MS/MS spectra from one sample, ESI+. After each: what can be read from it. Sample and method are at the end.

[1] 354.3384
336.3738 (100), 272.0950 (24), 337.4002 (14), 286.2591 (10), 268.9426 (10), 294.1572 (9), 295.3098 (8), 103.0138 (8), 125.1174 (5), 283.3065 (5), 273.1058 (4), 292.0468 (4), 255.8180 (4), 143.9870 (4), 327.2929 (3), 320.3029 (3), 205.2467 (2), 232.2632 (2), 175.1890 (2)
Best ion formula, uncertain: C22H44NO2+. Much of the strong signal is not assigned to this ion. tR 31.7 min.

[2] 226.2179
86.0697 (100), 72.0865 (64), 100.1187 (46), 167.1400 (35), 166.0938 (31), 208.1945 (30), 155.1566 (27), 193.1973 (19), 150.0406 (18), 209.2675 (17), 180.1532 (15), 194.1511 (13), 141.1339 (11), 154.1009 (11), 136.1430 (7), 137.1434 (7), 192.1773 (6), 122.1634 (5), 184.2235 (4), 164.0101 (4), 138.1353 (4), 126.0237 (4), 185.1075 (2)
Best ion formula, uncertain: C14H28NO+. This scan alone may not settle the call. Much of the strong signal is not assigned to this ion. tR 32.2 min.

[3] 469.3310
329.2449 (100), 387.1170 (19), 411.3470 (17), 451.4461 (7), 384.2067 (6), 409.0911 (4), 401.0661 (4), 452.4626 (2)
Best ion formula, uncertain: C28H46NaO4+. This scan alone may not settle the call. tR 32.0 min.

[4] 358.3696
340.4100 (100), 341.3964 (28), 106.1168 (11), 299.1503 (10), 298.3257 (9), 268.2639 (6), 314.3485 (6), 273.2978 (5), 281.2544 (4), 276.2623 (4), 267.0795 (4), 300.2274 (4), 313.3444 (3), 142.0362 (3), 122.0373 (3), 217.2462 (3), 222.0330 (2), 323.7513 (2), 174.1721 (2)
Best ion formula, uncertain: C22H48NO2+. tR 31.8 min.

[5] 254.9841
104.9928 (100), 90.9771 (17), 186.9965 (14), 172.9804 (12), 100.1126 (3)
Likely salt cluster ion: C5H7O6Na4+. Estimated probability 0.97. tR 32.4 min.

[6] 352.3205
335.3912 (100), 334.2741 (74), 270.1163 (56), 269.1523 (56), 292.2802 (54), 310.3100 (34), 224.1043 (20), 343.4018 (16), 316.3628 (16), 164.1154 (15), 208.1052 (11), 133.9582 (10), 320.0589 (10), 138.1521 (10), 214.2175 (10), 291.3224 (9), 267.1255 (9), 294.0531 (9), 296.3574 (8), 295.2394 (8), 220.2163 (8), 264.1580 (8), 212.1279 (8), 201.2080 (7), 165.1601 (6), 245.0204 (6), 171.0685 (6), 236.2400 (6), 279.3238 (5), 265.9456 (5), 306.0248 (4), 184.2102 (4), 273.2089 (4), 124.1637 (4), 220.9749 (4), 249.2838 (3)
Best ion formula, uncertain: C20H43NNaO2+. Another ion of the same compound would help confirm this. Much of the strong signal is not assigned to this ion. tR 32.1 min.

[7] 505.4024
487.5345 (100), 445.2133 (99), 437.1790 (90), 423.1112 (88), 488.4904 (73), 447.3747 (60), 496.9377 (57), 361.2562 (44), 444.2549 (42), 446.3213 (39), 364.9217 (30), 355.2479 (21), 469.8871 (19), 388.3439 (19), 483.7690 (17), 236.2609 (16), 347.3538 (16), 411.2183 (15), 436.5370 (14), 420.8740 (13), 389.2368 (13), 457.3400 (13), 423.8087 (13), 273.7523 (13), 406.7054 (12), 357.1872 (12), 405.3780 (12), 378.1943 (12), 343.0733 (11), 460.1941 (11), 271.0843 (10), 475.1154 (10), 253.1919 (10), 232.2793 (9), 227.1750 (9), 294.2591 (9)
Best ion formula, uncertain: C30H53N2O4+. This scan alone may not settle the call. Much of the strong signal is not assigned to this ion. tR 32.0 min.

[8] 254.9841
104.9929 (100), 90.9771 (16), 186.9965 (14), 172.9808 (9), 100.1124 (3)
Likely salt cluster ion: C5H7O6Na4+. Estimated probability 0.97. tR 32.0 min.

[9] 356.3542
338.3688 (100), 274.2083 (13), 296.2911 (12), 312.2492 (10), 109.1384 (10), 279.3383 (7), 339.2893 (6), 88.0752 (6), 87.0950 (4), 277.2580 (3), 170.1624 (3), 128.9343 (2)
The ion is C22H46NO2+. Much of the strong signal is not assigned to this ion. tR 31.6 min.

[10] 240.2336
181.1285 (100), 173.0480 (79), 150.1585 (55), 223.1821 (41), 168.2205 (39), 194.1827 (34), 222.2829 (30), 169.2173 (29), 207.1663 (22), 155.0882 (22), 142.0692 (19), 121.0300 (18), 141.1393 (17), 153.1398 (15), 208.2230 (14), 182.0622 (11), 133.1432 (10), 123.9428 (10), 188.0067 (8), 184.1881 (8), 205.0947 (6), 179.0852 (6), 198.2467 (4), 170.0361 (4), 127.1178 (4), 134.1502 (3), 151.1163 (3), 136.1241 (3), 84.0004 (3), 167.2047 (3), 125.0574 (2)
Best ion formula, uncertain: C15H30NO+. This scan alone may not settle the call. Much of the strong signal is not assigned to this ion. tR 32.1 min.

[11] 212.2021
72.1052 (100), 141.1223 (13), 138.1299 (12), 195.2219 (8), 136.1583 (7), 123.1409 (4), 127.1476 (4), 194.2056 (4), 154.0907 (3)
Best ion formula, uncertain: C13H26NO+. This scan alone may not settle the call. Much of the strong signal is not assigned to this ion. tR 31.9 min.

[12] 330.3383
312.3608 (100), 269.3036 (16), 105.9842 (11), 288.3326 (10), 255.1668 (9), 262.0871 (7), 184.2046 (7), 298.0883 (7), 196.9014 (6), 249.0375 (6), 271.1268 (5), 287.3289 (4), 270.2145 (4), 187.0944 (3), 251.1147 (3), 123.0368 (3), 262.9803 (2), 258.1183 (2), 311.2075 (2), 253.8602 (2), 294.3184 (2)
Best ion formula, uncertain: C20H44NO2+. Much of the strong signal is not assigned to this ion. tR 32.4 min.

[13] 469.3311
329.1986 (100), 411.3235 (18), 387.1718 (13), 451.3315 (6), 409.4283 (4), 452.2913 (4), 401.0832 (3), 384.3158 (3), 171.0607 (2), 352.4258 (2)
Best ion formula, uncertain: C28H46NaO4+. This scan alone may not settle the call. Much of the strong signal is not assigned to this ion. tR 31.5 min.

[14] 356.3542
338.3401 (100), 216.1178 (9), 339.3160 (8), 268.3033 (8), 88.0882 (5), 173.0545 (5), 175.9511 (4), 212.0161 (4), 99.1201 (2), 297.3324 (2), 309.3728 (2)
Best ion formula, uncertain: C22H46NO2+. tR 32.1 min.

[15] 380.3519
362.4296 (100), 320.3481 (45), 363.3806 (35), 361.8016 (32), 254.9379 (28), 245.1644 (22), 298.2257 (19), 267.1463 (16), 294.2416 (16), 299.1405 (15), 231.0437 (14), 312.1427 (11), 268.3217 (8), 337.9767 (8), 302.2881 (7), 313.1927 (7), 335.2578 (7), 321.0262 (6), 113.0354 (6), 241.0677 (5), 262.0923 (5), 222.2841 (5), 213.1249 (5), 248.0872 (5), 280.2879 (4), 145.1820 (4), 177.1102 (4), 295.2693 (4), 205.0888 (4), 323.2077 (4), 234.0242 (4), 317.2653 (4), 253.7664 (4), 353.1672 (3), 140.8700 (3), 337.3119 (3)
Best ion formula, uncertain: C22H47NNaO2+. Another ion of the same compound would help confirm this. tR 32.0 min.

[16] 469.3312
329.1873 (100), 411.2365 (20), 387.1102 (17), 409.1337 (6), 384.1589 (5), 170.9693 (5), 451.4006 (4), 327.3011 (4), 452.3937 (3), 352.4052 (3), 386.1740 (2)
Best ion formula, uncertain: C28H46NaO4+. This scan alone may not settle the call. Much of the strong signal is not assigned to this ion. tR 32.5 min.

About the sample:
Sample origin: Homo sapiens
Acquired on: LTQ Orbitrap Velos
Study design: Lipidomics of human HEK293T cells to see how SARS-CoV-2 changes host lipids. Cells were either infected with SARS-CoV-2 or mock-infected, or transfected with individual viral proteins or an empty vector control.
Strain: HEK293T
Material: cells
Treatment: viral protein NSP8 plasmid
Time: 48 h
Project: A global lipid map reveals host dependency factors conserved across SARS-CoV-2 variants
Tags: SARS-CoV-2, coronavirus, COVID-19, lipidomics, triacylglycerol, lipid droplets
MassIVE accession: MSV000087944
